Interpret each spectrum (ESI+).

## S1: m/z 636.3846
- 636.3837 (100);
- 618.3736 (54) = C31H57NO9P+;
- 184.0730 (41);
- 496.3364 (3) = C24H51NO7P+;
- 124.9994 (1)
Interpretation: Best ion formula, uncertain: C31H59NO10P+. Eluted at 92 s.

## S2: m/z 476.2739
- 476.2751 (100) = precursor;
- 433.2316 (63) = C19H39NaO7P+;
- 415.2200 (13) = C19H37NaO6P+;
- 313.2751 (13) = C19H37O3+;
- 441.3236 (4);
- 184.0739 (3);
- 353.2647 (1);
- 474.7589 (1)
Interpretation: A weak lead: LPE 16:0, C21H44NO7P, [M+Na]+. Estimated probability 0.59. Eluted at 101 s.

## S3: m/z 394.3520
- 377.3253 (100) = C21H45O5+;
- 394.3512 (39) = precursor;
- 195.1216 (21) = C8H19O5+;
- 334.1712 (5);
- 133.0878 (5);
- 89.0611 (4);
- 57.0731 (3);
- 184.0704 (3);
- 71.0888 (3);
- 85.1035 (2);
- 377.2569 (2)
Interpretation: Ion C21H48NO5+, likely [M+NH4]+ of C21H44O5; structure open. This scan alone may not settle the call. Estimated probability 0.76. Eluted at 106 s.
Ranked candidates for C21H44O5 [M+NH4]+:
- 30% 2-[2-[2-(2-tridecoxyethoxy)ethoxy]ethoxy]ethanol, CCCCCCCCCCCCCOCCOCCOCCOCCO
- 6% 2-[2-[2-[2-(11-methyldodecoxy)ethoxy]ethoxy]ethoxy]ethanol, CC(C)CCCCCCCCCCOCCOCCOCCOCCO
- 64% none of these

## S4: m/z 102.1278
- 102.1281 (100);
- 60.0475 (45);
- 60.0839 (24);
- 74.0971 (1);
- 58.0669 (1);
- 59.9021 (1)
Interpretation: Best ion formula, uncertain: C6H16N+. Eluted at 88 s.

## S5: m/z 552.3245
- 552.3289 (100) = precursor;
- 411.3083 (91) = C24H43O5+;
- 184.0737 (10);
- 534.3212 (7) = C26H49NO8P+;
- 492.1553 (6);
- 367.2846 (4) = C22H39O4+;
- 550.5732 (3);
- 239.2361 (2);
- 185.0710 (2);
- 438.2954 (2);
- 282.2755 (2)
Interpretation: Best ion formula, uncertain: C26H51NO9P+. Likely class: Glycerophospholipids. Estimated probability 0.74. Eluted at 112 s.

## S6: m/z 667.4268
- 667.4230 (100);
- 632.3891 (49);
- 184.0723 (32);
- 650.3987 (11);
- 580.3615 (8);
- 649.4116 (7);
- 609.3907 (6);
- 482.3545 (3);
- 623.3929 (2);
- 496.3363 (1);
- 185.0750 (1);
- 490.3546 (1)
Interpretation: Formula candidates: C37H60N2NaO7+ 0.10. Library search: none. Eluted at 107 s.

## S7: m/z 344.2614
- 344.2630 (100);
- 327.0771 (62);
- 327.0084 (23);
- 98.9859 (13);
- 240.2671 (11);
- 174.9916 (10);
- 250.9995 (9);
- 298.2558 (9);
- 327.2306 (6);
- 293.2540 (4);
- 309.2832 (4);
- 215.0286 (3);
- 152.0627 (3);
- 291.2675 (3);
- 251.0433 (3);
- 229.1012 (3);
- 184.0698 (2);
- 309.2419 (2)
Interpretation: Best ion formula, uncertain: C19H38NO2S+. Eluted at 108 s.

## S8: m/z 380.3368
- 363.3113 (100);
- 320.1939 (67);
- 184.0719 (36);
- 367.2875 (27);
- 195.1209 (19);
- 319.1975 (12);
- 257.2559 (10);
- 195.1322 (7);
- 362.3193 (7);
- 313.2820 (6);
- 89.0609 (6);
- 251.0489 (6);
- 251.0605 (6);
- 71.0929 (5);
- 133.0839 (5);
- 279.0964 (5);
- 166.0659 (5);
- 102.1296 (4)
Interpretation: Neutral losses: NH3 to 363.3113. By mass alone: 89.0609 C4H9O2+. Formula: undetermined. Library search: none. Eluted at 114 s.

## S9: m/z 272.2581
- 272.2600 (100) = precursor;
- 244.2635 (41) = C15H34NO+;
- 254.2480 (18) = C16H32NO+;
- 57.0741 (4);
- 72.0447 (2) = C3H6NO+;
- 255.2338 (2) = C16H31O2+;
- 237.2231 (2) = C16H29O+;
- 255.1902 (2);
- 71.0865 (2) = C5H11+;
- 90.0556 (2) = C3H8NO2+;
- 226.2599 (2);
- 62.0610 (1);
- 135.1197 (1);
- 237.1802 (1);
- 85.1031 (1);
- 170.0857 (1);
- 160.1726 (1);
- 255.1390 (1)
Interpretation: Ion C16H34NO2+, likely [M+H]+ of C16H33NO2; structure open. Estimated probability 0.83. Eluted at 90 s.

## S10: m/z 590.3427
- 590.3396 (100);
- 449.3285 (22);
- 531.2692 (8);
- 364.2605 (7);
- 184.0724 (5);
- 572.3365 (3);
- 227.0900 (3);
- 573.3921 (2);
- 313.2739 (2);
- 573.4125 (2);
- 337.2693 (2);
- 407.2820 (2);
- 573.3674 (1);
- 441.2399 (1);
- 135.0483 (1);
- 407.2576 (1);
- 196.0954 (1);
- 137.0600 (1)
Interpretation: Neutral losses: H2O to 572.3365, C2H8NO4P to 449.3285. Formula: undetermined. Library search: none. Eluted at 91 s.

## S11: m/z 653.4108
- 653.4098 (100) = precursor;
- 618.3743 (53) = C31H57NO9P+;
- 184.0731 (33);
- 496.3380 (31) = C24H51NO7P+;
- 635.3997 (10) = C31H60N2O9P+;
- 636.3854 (6) = C31H59NO10P+;
- 595.3784 (4);
- 478.3298 (2) = C24H49NO6P+;
- 609.3821 (2);
- 435.3106 (1)
Interpretation: Best ion formula, uncertain: C31H62N2O10P+. Eluted at 104 s.

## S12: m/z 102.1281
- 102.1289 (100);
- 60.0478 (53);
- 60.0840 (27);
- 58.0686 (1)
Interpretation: Best ion formula, uncertain: C6H16N+. Eluted at 116 s.

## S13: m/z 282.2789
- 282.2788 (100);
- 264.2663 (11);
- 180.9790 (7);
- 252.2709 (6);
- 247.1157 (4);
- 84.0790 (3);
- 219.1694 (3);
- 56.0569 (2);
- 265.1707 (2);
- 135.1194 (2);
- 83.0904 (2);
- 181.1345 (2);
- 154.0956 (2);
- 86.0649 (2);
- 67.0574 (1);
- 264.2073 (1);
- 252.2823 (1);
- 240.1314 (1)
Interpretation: Best ion formula, uncertain: C18H36NO+. Eluted at 113 s.

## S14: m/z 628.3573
- 628.3568 (100) = precursor;
- 569.2828 (25) = C27H47NaO9P+;
- 445.2916 (17);
- 423.3062 (2) = C23H44NaO5+;
- 367.2835 (2);
- 441.2382 (1);
- 487.3383 (1) = C28H48NaO5+;
- 390.1306 (1);
- 184.0755 (1);
- 511.3543 (1);
- 598.3163 (1);
- 610.3242 (1);
- 610.3578 (1);
- 611.3416 (1);
- 479.3257 (1);
- 467.2385 (1);
- 313.2715 (1);
- 487.3177 (1)
Interpretation: A weak lead: PC 22:2;O, C30H56NO9P, [M+Na]+. Estimated probability 0.63. Eluted at 112 s.

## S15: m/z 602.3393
- 602.3390 (100) = precursor;
- 543.2663 (31) = C25H45NaO9P+;
- 419.2759 (22) = C23H40NaO5+;
- 461.3188 (3) = C26H47NaO3P+;
- 441.2325 (3);
- 397.2959 (2) = C23H41O5+;
- 559.2543 (1);
- 559.2841 (1);
- 461.2825 (1);
- 584.3474 (1);
- 146.9824 (1);
- 339.2867 (1);
- 417.2611 (1)
Interpretation: A weak lead: PC 20:1;O, C28H54NO9P, [M+Na]+. Estimated probability 0.66. Eluted at 109 s.

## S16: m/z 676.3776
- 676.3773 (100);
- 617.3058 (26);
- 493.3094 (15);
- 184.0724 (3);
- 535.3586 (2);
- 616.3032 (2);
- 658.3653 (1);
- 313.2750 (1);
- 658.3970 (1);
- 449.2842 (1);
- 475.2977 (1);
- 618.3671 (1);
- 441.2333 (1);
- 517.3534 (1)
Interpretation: Neutral losses: C3H9N to 617.3058. Formula candidates: C35H54N3O10+ 0.13. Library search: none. Eluted at 84 s.

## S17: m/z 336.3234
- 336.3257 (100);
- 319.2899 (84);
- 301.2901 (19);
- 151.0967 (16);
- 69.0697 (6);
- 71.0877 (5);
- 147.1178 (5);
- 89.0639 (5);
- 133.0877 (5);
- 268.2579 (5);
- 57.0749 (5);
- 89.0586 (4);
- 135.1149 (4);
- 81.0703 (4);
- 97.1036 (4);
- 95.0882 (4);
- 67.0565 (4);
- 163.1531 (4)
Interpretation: Best ion formula, uncertain: C22H42NO+. Eluted at 111 s.

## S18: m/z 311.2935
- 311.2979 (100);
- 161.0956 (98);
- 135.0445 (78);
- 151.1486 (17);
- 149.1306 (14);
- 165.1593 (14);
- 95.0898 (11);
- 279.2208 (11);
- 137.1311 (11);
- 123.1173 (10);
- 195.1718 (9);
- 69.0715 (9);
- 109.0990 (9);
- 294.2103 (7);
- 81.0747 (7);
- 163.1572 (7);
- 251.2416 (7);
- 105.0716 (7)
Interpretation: By mass alone: 151.1486 C11H19+, 123.1173 C9H15+. Formula: undetermined. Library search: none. Eluted at 106 s.

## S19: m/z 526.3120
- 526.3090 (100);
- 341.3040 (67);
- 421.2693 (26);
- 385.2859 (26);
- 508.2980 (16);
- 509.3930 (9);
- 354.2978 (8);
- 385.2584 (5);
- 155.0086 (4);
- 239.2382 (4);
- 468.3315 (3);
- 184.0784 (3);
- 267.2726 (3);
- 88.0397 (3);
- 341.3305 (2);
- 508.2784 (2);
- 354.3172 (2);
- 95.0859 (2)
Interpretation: Formula: undetermined. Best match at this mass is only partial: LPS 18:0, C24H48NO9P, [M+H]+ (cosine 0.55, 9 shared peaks). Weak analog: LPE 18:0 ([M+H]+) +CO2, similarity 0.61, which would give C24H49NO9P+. Eluted at 94 s.

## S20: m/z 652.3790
- 652.3793 (100) = precursor;
- 475.3389 (21) = C29H47O5+;
- 184.0730 (16);
- 616.3586 (14) = C31H55NO9P+;
- 511.3631 (11) = C29H51O7+;
- 341.3052 (4) = C21H41O3+;
- 634.3708 (3) = C31H57NO10P+;
- 634.3942 (3);
- 493.3519 (2) = C29H49O6+;
- 313.2713 (1);
- 594.3704 (1);
- 496.3382 (1) = C24H51NO7P+;
- 635.3543 (1);
- 635.3834 (1);
- 467.3342 (1)
Interpretation: Best ion formula, uncertain: C31H59NO11P+. Another ion of the same compound would help confirm this. Estimated probability 0.87. Eluted at 89 s.

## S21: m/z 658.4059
- 184.0721 (100);
- 599.2897 (58);
- 475.3005 (40) = C21H48O9P+;
- 517.3500 (10);
- 640.3528 (4);
- 656.2612 (3);
- 615.3295 (3);
- 640.3853 (2);
- 453.3165 (2)
Interpretation: Ion C34H61NO9P+, likely [M+H]+ of C34H60NO9P; structure open. Likely class: Glycerophospholipids. Estimated probability 0.82. Eluted at 107 s.

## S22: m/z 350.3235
- 333.2994 (100) = C19H41O4+;
- 350.3231 (40) = precursor;
- 151.0965 (31) = C6H15O4+;
- 89.0607 (8);
- 57.0722 (7);
- 133.0872 (5);
- 85.1035 (4);
- 184.0705 (4);
- 71.0879 (3);
- 333.0035 (3);
- 333.2484 (3)
Interpretation: Best ion formula, uncertain: C19H44NO4+. This scan alone may not settle the call. Estimated probability 0.65. Eluted at 111 s.
Ranked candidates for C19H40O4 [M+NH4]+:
- 9% 2-[2-(2-tridecoxyethoxy)ethoxy]ethanol, CCCCCCCCCCCCCOCCOCCOCCO
- 3% 2-[2-[2-(11-methyldodecoxy)ethoxy]ethoxy]ethanol, CC(C)CCCCCCCCCCOCCOCCOCCO
- 88% none of these

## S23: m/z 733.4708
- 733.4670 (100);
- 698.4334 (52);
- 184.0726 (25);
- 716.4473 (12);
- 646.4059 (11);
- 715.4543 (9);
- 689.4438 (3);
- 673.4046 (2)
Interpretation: Neutral losses: NH3 to 716.4473. Formula candidates: C39H65N4O9+ 0.43. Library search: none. Eluted at 118 s.

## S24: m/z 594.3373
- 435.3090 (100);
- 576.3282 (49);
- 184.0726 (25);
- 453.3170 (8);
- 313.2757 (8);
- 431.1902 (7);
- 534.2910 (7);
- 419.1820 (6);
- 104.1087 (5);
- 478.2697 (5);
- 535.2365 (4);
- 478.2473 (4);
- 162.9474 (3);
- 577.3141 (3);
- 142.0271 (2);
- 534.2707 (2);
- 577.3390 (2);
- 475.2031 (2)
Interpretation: Neutral losses: H2O to 576.3282. Formula candidates: C30H48N3O9+ 0.18. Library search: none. Eluted at 89 s.

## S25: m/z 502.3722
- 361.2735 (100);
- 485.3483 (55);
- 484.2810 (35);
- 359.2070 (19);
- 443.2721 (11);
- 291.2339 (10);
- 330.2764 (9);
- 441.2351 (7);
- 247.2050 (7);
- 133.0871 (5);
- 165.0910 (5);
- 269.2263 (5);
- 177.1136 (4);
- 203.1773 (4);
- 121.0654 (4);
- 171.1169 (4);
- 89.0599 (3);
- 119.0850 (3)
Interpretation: Ion formula C27H52NO7+; adduct and structure open. Eluted at 85 s.

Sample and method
Source: Mus musculus
Enos background: +/+
Genotype: db/db
Health: diabetic
Material: kidney
Title: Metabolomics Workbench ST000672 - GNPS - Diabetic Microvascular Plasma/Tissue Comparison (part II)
